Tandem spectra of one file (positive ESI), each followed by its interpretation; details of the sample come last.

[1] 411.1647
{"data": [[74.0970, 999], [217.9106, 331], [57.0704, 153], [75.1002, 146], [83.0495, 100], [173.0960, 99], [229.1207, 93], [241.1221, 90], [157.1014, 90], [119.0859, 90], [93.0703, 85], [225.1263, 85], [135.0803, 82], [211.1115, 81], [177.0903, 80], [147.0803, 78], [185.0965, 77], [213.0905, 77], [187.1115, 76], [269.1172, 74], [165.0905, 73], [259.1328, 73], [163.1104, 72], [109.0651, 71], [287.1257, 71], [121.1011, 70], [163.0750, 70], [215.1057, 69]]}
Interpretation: C20H27O9+; most likely C20H26O9 as [M+H]+. No structure assigned. Some main peaks are unassigned, so the spectrum may be mixed. tR 5.4 min.

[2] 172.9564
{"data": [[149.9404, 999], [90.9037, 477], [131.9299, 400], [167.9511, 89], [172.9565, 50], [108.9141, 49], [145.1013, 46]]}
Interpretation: Reads as inorganic or metal-containing ion. (p = 0.80). tR 4.6 min.

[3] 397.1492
{"data": [[74.0970, 999], [333.1328, 201], [159.0800, 197, "C11H11O+"], [173.0961, 193, "C12H13O+"], [109.0651, 175, "C7H9O+"], [189.0908, 156, "C12H13O2+"], [123.0806, 153, "C8H11O+"], [315.1585, 147], [203.1069, 142, "C13H15O2+ (loss of C6H10O7)"], [161.0968, 141, "C11H13O+"], [215.1062, 138], [187.1122, 137, "C13H15O+"], [315.1209, 136], [199.1120, 136, "C14H15O+ (loss of C5H10O8)"], [99.0446, 135, "C5H7O2+"], [157.1016, 134, "C12H13+"], [83.0494, 134, "C5H7O+"], [227.1063, 134, "C15H15O2+ (loss of C4H10O7)"], [229.1223, 134, "C15H17O2+ (loss of C4H8O7)"], [139.0755, 134, "C8H11O2+"], [287.1628, 129], [75.1001, 128], [191.1066, 127, "C12H15O2+"], [273.1476, 126], [245.1170, 126, "C15H17O3+ (loss of C4H8O6)"], [259.1329, 125, "C16H19O3+ (loss of C3H6O6)"], [57.0705, 125, "C4H9+"], [203.0712, 123, "C12H11O3+ (loss of C7H14O6)"]]}
Interpretation: C19H25O9+; most likely C19H24O9 as [M+H]+. No structure assigned. (p = 0.93). tR 4.9 min.

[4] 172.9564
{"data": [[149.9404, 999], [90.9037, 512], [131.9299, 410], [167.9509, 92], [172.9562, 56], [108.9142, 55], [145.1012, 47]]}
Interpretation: Reads as inorganic or metal-containing ion. (p = 0.80). tR 4.9 min.

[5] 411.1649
{"data": [[74.0971, 999], [57.0706, 167, "C4H9+"], [218.0043, 159], [329.1389, 150, "C19H21O5+ (loss of CH6O4)"], [241.1223, 145, "C16H17O2+ (loss of C4H10O7)"], [217.9786, 136], [157.1014, 131, "C12H13+"], [75.1003, 129], [173.0960, 128, "C12H13O+"], [347.1507, 126, "C19H23O6+ (loss of CH2O2 + H2O)"], [333.1349, 122, "C18H21O6+ (loss of C2H6O3)"], [301.1430, 121], [109.0648, 114, "C7H9O+"], [159.1172, 110, "C12H15+"], [177.0911, 108, "C11H13O2+"], [259.0979, 106, "C15H15O4+ (loss of C5H12O5)"], [83.0496, 104, "C5H7O+"], [123.0804, 102, "C8H11O+"], [183.1160, 102], [175.1111, 101], [147.0805, 100, "C10H11O+"], [269.1171, 100, "C17H17O3+ (loss of C3H10O6)"], [107.0859, 98, "C8H11+"], [215.1067, 98, "C14H15O2+ (loss of C6H12O7)"], [171.1173, 98, "C13H15+"], [287.1277, 96, "C17H19O4+ (loss of C3H8O5)"], [257.1170, 96, "C16H17O3+ (loss of C4H10O6)"], [161.0961, 95, "C11H13O+"]]}
Interpretation: C20H27O9+; most likely C20H26O9 as [M+H]+. No structure assigned. (p = 0.93). tR 4.8 min.

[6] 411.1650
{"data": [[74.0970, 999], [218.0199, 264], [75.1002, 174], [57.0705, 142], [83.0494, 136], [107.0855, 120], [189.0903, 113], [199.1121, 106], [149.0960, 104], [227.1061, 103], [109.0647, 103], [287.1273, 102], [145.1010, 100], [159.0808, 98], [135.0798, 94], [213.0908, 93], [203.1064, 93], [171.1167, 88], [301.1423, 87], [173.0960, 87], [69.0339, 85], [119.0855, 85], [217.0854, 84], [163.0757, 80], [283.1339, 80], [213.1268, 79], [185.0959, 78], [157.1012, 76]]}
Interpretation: C20H27O9+; most likely C20H26O9 as [M+H]+. No structure assigned. tR 5.1 min.

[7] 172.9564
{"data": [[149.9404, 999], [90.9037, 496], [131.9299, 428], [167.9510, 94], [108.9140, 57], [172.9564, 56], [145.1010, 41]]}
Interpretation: Reads as inorganic or metal-containing ion. (p = 0.80). tR 5.1 min.

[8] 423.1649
{"data": [[74.0970, 999], [423.1675, 318, "precursor"], [227.1061, 180], [109.0649, 171, "C7H9O+"], [271.1317, 169], [218.9056, 166], [285.1106, 153], [341.1382, 152, "C20H21O5+ (loss of CH6O4)"], [83.0496, 150, "C5H7O+"], [299.1267, 143], [229.1227, 142, "C15H17O2+ (loss of C6H10O7)"], [215.1065, 142, "C14H15O2+"], [243.1000, 140], [225.1273, 137, "C16H17O+ (loss of C5H10O8)"], [161.0958, 135, "C11H13O+"], [197.0970, 131, "C14H13O+"], [257.1184, 131, "C16H17O3+ (loss of C5H10O6)"], [213.1272, 130, "C15H17O+"], [313.1434, 128, "C19H21O4+ (loss of C2H6O5)"], [213.0909, 126, "C14H13O2+"], [107.0857, 125, "C8H11+"], [145.1015, 123, "C11H13+"], [253.1225, 122, "C17H17O2+ (loss of C4H10O7)"], [255.1380, 121, "C17H19O2+ (loss of C4H8O7)"], [267.0999, 121], [239.1074, 120, "C16H15O2+ (loss of C5H12O7)"], [135.0806, 120, "C9H11O+"], [281.1165, 119]]}
Interpretation: C21H27O9+; most likely C21H26O9 as [M+H]+. No structure assigned. (p = 0.87). tR 4.8 min.

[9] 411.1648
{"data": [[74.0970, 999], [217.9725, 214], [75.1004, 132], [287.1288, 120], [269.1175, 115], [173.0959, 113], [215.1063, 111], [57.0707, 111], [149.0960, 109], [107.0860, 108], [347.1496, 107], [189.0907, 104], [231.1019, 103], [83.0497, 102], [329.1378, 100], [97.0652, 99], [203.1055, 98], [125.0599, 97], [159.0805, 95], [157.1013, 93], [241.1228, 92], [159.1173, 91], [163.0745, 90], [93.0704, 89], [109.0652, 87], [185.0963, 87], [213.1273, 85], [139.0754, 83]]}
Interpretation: C20H27O9+; most likely C20H26O9 as [M+H]+. No structure assigned. Some main peaks are unassigned, so the spectrum may be mixed. tR 5.0 min.

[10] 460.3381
{"data": [[74.0971, 999, "C4H12N+"], [114.0917, 135, "C6H12NO+"], [57.0706, 111, "C4H9+"], [303.3350, 40], [83.0494, 35], [442.1907, 32]]}
Interpretation: C23H46N3O6+; most likely C23H42N2O6 as [M+NH4]+. No structure assigned. A better scan would help confirm this. (p = 0.79). tR 4.9 min.

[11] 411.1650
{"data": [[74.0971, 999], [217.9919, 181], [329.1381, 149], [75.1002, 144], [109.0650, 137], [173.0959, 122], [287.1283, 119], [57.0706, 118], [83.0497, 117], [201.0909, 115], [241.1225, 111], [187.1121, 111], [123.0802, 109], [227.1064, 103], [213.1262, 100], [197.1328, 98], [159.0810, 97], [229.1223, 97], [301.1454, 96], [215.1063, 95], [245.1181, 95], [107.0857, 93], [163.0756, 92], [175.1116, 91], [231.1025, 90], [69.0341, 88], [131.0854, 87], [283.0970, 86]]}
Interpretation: C20H27O9+; most likely C20H26O9 as [M+H]+. No structure assigned. tR 4.9 min.

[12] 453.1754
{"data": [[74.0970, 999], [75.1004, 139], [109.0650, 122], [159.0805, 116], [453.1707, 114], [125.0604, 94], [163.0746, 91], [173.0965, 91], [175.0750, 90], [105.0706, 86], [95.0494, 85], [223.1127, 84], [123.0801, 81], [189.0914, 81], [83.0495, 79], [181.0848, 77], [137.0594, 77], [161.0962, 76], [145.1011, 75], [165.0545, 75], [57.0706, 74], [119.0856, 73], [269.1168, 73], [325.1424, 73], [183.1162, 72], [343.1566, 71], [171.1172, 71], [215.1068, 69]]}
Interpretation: Best ion formula, uncertain: C22H29O10+. Another ion of the same compound would help confirm this. Some main peaks are unassigned, so the spectrum may be mixed. tR 4.8 min.

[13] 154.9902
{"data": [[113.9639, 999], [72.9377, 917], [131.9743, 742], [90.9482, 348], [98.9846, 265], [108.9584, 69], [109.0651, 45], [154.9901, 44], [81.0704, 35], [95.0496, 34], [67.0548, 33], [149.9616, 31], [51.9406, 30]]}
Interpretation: Reads as inorganic or metal-containing ion. (p = 0.80). tR 4.8 min.

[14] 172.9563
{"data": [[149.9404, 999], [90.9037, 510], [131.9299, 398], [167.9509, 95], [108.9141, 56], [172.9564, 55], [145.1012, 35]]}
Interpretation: Reads as inorganic or metal-containing ion. (p = 0.80). tR 5.3 min.

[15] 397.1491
{"data": [[74.0969, 999], [397.1480, 254, "precursor"], [57.0706, 199, "C4H9+"], [315.1608, 199], [83.0496, 198, "C5H7O+"], [333.1334, 188, "C18H21O6+ (loss of CH2O2 + H2O)"], [93.0703, 183, "C7H9+"], [109.0652, 183, "C7H9O+"], [217.0856, 178, "C13H13O3+ (loss of C6H12O6)"], [145.1012, 175, "C11H13+"], [187.1126, 173, "C13H15O+"], [161.0960, 172, "C11H13O+"], [177.0910, 168, "C11H13O2+"], [75.1004, 166], [241.1226, 161, "C16H17O2+ (loss of C3H8O7)"], [185.0961, 158, "C13H13O+"], [123.0808, 158, "C8H11O+"], [119.0858, 157, "C9H11+"], [287.1288, 148, "C17H19O4+ (loss of C2H6O5)"], [245.1177, 147, "C15H17O3+ (loss of C4H8O6)"], [149.0962, 146, "C10H13O+"], [215.1067, 141, "C14H15O2+ (loss of C5H10O7)"], [189.0909, 140, "C12H13O2+"], [213.0905, 140], [227.1073, 139, "C15H15O2+ (loss of C4H10O7)"], [273.1135, 139, "C16H17O4+ (loss of C3H8O5)"], [305.1394, 137, "C17H21O5+ (loss of C2H4O4)"], [319.1190, 133, "C17H19O6+ (loss of C2H6O3)"]]}
Interpretation: C19H25O9+; most likely C19H24O9 as [M+H]+. No structure assigned. (p = 0.93). tR 4.8 min.

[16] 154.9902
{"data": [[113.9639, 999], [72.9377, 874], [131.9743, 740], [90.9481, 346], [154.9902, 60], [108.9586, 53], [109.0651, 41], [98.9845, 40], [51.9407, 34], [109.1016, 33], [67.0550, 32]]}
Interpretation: Reads as inorganic or metal-containing ion. (p = 0.80). tR 5.3 min.

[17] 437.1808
{"data": [[74.0970, 999], [83.0495, 181, "C5H7O+"], [119.0856, 170, "C9H11+"], [75.1002, 169], [95.0494, 167, "C6H7O+"], [437.1870, 167, "precursor"], [327.1592, 162, "C20H23O4+ (loss of C2H6O5)"], [109.0648, 150, "C7H9O+"], [147.0802, 140, "C10H11O+"], [225.1268, 134], [267.1383, 130, "C18H19O2+ (loss of C4H10O7)"], [309.1476, 127], [57.0706, 127, "C4H9+"], [313.1421, 126], [295.1344, 124, "C19H19O3+ (loss of C3H10O6)"], [133.1013, 123, "C10H13+"], [225.0875, 121], [161.0964, 116, "C11H13O+"], [69.0341, 115, "C4H5O+"], [271.0968, 114, "C16H15O4+ (loss of C6H14O5)"], [171.1170, 114, "C13H15+"], [183.1160, 113], [391.1743, 112], [355.1526, 110], [149.0965, 110, "C10H13O+"], [97.0655, 109, "C6H9O+"], [157.1005, 109], [135.0802, 107, "C9H11O+"]]}
Interpretation: C22H29O9+; most likely C22H28O9 as [M+H]+. No structure assigned. (p = 0.70). tR 5.2 min.
Ranked candidates for C22H28O9 [M+H]+: holocanthone, CC(=O)OC1C(=O)OC2CC3C(C)=CC(=O)C(O)C3(C)C3C4(O)OCC23C1C(C)C4O (20%); none of these (80%)

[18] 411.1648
{"data": [[74.0970, 999], [173.0953, 178], [411.1696, 160, "precursor"], [255.1379, 156, "C17H19O2+ (loss of C3H8O7)"], [215.1060, 152], [75.1003, 148], [119.0855, 147, "C9H11+"], [287.1281, 141, "C17H19O4+ (loss of C3H8O5)"], [217.0853, 138], [123.0805, 138, "C8H11O+"], [329.1380, 136], [185.0952, 134], [347.1490, 130, "C19H23O6+ (loss of CH2O2 + H2O)"], [57.0706, 123, "C4H9+"], [241.1223, 121, "C16H17O2+ (loss of C4H10O7)"], [107.0855, 120, "C8H11+"], [191.1054, 118], [161.0958, 118, "C11H13O+"], [163.0751, 118, "C10H11O2+"], [135.0799, 116, "C9H11O+"], [229.1230, 113, "C15H17O2+ (loss of C5H10O7)"], [227.1067, 112, "C15H15O2+ (loss of C5H12O7)"], [83.0493, 110, "C5H7O+"], [109.0649, 109, "C7H9O+"], [121.0649, 108, "C8H9O+"], [137.0589, 107], [213.1277, 107, "C15H17O+ (loss of C5H10O8)"], [241.0862, 107]]}
Interpretation: C20H27O9+; most likely C20H26O9 as [M+H]+. No structure assigned. (p = 0.93). tR 4.7 min.

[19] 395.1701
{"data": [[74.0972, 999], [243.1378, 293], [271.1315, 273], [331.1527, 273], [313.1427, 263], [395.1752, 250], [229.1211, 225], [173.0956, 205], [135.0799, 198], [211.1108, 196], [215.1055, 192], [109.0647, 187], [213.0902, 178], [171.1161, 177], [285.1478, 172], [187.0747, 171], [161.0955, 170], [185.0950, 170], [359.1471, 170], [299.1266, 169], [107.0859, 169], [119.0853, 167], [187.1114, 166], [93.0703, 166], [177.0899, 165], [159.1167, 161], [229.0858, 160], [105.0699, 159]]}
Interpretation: The ion is C20H27O8+. A better scan would help confirm this. tR 5.1 min.

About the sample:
Source given for the study: environmental samples
Acquired on: Q Exactive
Method: LC-MS/MS positive mode, Q Exactive
Setting: shipboard incubation experiment
Material: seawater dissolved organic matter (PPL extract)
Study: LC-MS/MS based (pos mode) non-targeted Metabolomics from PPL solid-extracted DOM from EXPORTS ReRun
Tags: dom, EXPORTS, Marine Metabolomics
